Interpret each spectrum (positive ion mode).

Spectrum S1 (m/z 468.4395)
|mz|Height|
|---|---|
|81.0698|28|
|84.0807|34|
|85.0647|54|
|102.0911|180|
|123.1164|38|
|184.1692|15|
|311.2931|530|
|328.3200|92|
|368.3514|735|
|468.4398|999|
[M+H]+ of C29H57NO3; probably CCCCCCCCCCCCCCCCCC(=O)OCCN1C(C)(C)CC(O)CC1(C)C or a near isomer. Class: Fatty Acyls. Eluted at 6.5 min.
Annotated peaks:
84.0807 C5H10N+
85.0647 C5H9O+
102.0911 C5H12NO+
123.1164 C9H15+
311.2931 C20H39O2+
328.3200 C20H42NO2+
368.3514 C23H46NO2+
468.4398 C29H58NO3+ (precursor)
Chance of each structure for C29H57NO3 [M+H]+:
CCCCCCCCCCCCCCCCCC(=O)OCCN1C(C)(C)CC(O)CC1(C)C, p=0.71
something else, p=0.29

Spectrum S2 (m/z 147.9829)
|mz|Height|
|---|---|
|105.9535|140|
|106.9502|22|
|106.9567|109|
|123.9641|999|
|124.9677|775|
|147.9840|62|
Likely inorganic or metal-containing ion. Eluted at 6.5 min.

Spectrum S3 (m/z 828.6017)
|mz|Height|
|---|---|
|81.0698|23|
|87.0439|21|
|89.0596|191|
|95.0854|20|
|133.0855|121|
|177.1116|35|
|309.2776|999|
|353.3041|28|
[M+NH4]+ of C42H82O14; a weak lead is CCCCCCCCC=CCCCCCCCC(=O)OCCOCCOCCOCCOCCOCCOCCOCCOCCOCCOCCOCCO or something close to it. Eluted at 6.7 min.
Annotated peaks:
89.0596 C4H9O2+
133.0855 C6H13O3+
309.2776 C20H37O2+
Chance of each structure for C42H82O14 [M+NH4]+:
CCCCCCCCC=CCCCCCCCC(=O)OCCOCCOCCOCCOCCOCCOCCOCCOCCOCCOCCOCCO, p=0.68
something else, p=0.32

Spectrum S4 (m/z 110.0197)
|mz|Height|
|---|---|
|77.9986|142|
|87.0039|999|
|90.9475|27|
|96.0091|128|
Likely magnesium adduct ion: MgC2H4N3O+. A better scan would help confirm this. Eluted at 6.7 min.

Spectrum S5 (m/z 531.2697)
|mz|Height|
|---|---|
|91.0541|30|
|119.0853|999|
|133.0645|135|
Likely formula C31H40O6 ([M+Na]+, ion C31H40NaO6+). Another ion of the same compound would help confirm this. Eluted at 6.7 min.
Annotated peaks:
119.0853 C9H11+
133.0645 C9H9O+

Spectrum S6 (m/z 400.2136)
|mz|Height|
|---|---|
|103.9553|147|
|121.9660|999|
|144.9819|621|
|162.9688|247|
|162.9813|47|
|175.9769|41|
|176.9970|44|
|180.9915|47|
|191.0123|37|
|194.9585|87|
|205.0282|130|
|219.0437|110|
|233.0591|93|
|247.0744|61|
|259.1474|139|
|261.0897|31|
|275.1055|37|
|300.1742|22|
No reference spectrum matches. Tentative formulas, best first: C20H34NO5S+ (55% of fragment height). Eluted at 6.7 min.

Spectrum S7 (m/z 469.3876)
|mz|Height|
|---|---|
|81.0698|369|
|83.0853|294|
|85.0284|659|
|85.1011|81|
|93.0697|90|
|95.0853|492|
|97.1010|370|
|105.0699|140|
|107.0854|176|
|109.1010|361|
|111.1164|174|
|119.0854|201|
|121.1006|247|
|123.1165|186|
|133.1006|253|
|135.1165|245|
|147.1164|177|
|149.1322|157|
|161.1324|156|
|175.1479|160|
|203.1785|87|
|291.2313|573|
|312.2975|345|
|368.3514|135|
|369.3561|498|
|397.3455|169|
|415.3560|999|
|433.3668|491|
Best ion formula, uncertain: C28H53O5+. A better scan would help confirm this. Eluted at 6.7 min.
Annotated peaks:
81.0698 C6H9+
83.0853 C6H11+
85.0284 C4H5O2+
85.1011 C6H13+
93.0697 C7H9+
95.0853 C7H11+
97.1010 C7H13+
105.0699 C8H9+
107.0854 C8H11+
109.1010 C8H13+
111.1164 C8H15+
119.0854 C9H11+
121.1006 C9H13+
123.1165 C9H15+
133.1006 C10H13+
135.1165 C10H15+
147.1164 C11H15+
149.1322 C11H17+
161.1324 C12H17+
175.1479 C13H19+
203.1785 C15H23+
397.3455 C28H45O+ (H8O4 lost)
415.3560 C28H47O2+ (3 H2O lost)
433.3668 C28H49O3+ (2 H2O lost)

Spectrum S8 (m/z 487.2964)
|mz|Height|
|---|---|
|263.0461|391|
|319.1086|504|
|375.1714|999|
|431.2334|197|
[M+H]+ of C29H43O4P; best candidate, uncertain: CC(C)(C)c1cc2c(c(C(C)(C)C)c1)OP(=O)(O)Oc1c(cc(C(C)(C)C)cc1C(C)(C)C)C2. Class: Organic phosphoric acids and derivatives. Eluted at 6.8 min.
Annotated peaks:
263.0461 C13H12O4P+
319.1086 C17H20O4P+
375.1714 C21H28O4P+
431.2334 C25H36O4P+ (C4H8 lost)
Chance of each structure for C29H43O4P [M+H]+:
CC(C)(C)c1cc2c(c(C(C)(C)C)c1)OP(=O)(O)Oc1c(cc(C(C)(C)C)cc1C(C)(C)C)C2, p=0.54
CC(C)(C)c1ccc2c(C(C)(C)C)c1Cc1c(C(C)(C)C)ccc(c1C(C)(C)C)OP(=O)(O)O2, p=0.04
COP1(=O)Oc2c(cc(C(C)(C)C)cc2C(C)(C)C)-c2cc(C(C)(C)C)cc(C(C)(C)C)c2O1, p=0.04
CC(C)(C)c1cc2c(c(C(C)(C)C)c1)Cc1c(cc(C(C)(C)C)cc1C(C)(C)C)OP(=O)(O)O2, p=0.04
something else, p=0.34

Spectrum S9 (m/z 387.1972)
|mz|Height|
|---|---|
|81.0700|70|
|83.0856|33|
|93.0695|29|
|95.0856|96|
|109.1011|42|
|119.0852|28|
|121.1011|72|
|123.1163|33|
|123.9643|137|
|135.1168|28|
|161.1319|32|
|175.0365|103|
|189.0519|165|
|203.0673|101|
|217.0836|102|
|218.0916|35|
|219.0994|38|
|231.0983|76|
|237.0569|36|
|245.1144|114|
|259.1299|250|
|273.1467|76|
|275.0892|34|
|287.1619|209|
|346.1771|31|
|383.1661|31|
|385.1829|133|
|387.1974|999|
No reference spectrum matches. Formula: undetermined. Small ions: 161.1319 C12H17+, 135.1168 C10H15+, 123.1163 C9H15+, 121.1011 C9H13+, 119.0852 C9H11+, 109.1011 C8H13+, 95.0856 C7H11+, 93.0695 C7H9+, 83.0856 C6H11+, 81.0700 C6H9+. Eluted at 6.8 min.

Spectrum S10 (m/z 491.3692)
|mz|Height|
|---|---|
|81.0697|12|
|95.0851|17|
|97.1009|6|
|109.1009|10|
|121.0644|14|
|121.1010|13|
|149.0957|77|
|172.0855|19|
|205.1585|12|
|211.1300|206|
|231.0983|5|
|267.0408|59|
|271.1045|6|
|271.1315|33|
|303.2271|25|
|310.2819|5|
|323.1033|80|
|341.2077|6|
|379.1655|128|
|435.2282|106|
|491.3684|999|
Best ion formula, uncertain: C28H52NaO5+. A better scan would help confirm this. Eluted at 6.8 min.

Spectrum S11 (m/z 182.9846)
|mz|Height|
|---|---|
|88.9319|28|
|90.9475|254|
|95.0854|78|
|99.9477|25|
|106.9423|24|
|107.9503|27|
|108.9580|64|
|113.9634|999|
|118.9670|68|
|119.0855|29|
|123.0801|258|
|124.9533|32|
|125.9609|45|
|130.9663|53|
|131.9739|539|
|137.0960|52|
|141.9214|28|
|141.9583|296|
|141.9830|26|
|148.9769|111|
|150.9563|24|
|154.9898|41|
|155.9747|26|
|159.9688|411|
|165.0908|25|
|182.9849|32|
Likely inorganic or metal-containing ion. Eluted at 6.8 min.

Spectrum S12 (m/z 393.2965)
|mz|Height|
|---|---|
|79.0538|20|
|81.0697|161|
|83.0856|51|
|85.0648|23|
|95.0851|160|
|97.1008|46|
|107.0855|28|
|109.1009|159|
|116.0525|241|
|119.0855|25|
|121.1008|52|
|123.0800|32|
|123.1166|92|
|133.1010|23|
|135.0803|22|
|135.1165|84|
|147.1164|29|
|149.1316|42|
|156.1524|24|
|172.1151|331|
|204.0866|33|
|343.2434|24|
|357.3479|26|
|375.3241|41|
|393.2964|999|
Best ion formula, uncertain: C22H42NaO4+. A better scan would help confirm this. Eluted at 6.9 min.
Annotated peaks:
79.0538 C6H7+
81.0697 C6H9+
83.0856 C6H11+
85.0648 C5H9O+
95.0851 C7H11+
97.1008 C7H13+
107.0855 C8H11+
109.1009 C8H13+
119.0855 C9H11+
121.1008 C9H13+
123.0800 C8H11O+
123.1166 C9H15+
133.1010 C10H13+
135.0803 C9H11O+
135.1165 C10H15+
147.1164 C11H15+
149.1316 C11H17+
393.2964 C22H42NaO4+ (precursor)

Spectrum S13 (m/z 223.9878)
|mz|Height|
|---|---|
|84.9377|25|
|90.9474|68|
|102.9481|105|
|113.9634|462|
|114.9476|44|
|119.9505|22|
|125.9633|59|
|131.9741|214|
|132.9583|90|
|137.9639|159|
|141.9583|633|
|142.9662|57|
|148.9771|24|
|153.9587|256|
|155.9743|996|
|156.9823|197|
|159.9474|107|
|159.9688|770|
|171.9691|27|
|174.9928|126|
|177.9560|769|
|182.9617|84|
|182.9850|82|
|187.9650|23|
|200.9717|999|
Likely inorganic or metal-containing ion. Eluted at 6.9 min.

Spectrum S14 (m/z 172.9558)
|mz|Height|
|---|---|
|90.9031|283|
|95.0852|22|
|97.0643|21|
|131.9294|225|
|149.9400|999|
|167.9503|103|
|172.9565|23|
Likely inorganic or metal-containing ion. Eluted at 6.9 min.

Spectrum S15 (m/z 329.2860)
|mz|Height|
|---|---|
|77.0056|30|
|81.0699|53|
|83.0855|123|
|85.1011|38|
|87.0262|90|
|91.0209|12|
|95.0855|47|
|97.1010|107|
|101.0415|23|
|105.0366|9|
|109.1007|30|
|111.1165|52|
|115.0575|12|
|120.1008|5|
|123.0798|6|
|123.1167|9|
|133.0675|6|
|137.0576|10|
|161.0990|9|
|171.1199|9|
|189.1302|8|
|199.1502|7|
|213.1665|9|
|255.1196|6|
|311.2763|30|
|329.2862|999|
Likely formula C20H40OS ([M+H]+, ion C20H41OS+). Eluted at 7.0 min.
Annotated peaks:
77.0056 C2H5OS+
81.0699 C6H9+
83.0855 C6H11+
85.1011 C6H13+
87.0262 C4H7S+
91.0209 C3H7OS+
95.0855 C7H11+
97.1010 C7H13+
101.0415 C5H9S+
105.0366 C4H9OS+
109.1007 C8H13+
111.1165 C8H15+
115.0575 C6H11S+
123.1167 C9H15+
133.0675 C6H13OS+
161.0990 C8H17OS+
171.1199 C10H19S+
189.1302 C10H21OS+
199.1502 C12H23S+
213.1665 C13H25S+
311.2763 C20H39S+ (H2O lost)
329.2862 C20H41OS+ (precursor)

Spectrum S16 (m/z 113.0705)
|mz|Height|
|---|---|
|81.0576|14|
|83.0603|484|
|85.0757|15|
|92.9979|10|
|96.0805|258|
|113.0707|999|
Likely formula C5H8N2O ([M+H]+, ion C5H9N2O+). Eluted at 7.0 min.
Annotated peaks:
83.0603 C4H7N2+ (CH2O lost)
113.0707 C5H9N2O+ (precursor)
Chance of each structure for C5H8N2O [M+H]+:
(1-methylpyrazol-4-yl)methanol, Cn1cc(CO)cn1, p=0.04
2H-pyrimidin-1-ylmethanol, OCN1C=CC=NC1, p=0.04
(2-methylpyrazol-3-yl)methanol, Cn1nccc1CO, p=0.04
(4-methylpyrazol-1-yl)methanol, Cc1cnn(CO)c1, p=0.04
something else, p=0.84

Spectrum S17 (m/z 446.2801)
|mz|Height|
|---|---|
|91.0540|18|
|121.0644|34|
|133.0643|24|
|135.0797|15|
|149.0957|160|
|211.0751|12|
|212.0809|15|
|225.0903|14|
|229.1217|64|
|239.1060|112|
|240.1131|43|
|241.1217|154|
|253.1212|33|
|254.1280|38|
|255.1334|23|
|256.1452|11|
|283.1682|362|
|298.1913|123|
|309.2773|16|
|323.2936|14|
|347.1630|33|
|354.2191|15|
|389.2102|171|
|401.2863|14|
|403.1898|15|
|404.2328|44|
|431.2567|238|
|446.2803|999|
[M]+ of C27H41ClNO2; best candidate, uncertain: Strepthonium A, CC(C)(C)CC(C)(C)c1ccc(OCCOCC[N+](C)(C)Cc2ccccc2)c(Cl)c1. Class: Benzene and substituted derivatives. A better scan would help confirm this. Eluted at 7.0 min.
Annotated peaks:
91.0540 C7H7+
121.0644 C8H9O+
133.0643 C9H9O+
135.0797 C9H11O+
149.0957 C10H13O+
229.1217 C15H17O2+
239.1060 C16H15O2+
240.1131 C16H16O2+•
241.1217 C16H17O2+
283.1682 C19H23O2+
298.1913 C17H29ClNO+
309.2773 C20H37O2+
354.2191 C20H33ClNO2+ (C7H8 lost)
389.2102 C23H32ClNO2+•
404.2328 C24H35ClNO2+ (C3H6 lost)
431.2567 C26H38ClNO2+•
446.2803 C27H41ClNO2+ (precursor)
Chance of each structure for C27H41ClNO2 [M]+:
Strepthonium A, CC(C)(C)CC(C)(C)c1ccc(OCCOCC[N+](C)(C)Cc2ccccc2)c(Cl)c1, p=0.58
something else, p=0.42

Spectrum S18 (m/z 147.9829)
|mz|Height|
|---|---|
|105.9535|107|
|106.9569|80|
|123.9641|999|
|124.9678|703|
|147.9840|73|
Likely inorganic or metal-containing ion. Eluted at 7.0 min.

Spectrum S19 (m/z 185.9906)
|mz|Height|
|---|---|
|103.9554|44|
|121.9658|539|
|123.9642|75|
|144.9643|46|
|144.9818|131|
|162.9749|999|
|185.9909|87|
Likely inorganic or metal-containing ion. Eluted at 7.0 min.

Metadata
Organism: Homo sapiens
Instrument: Q Exactive
Sample metadata: clinical group: no disease reported; method: C18 reverse phase, ESI positive, Q Exactive; extract: methanol-water (1:1); material: tooth powder
Title: phase2 1000 teeth
Repository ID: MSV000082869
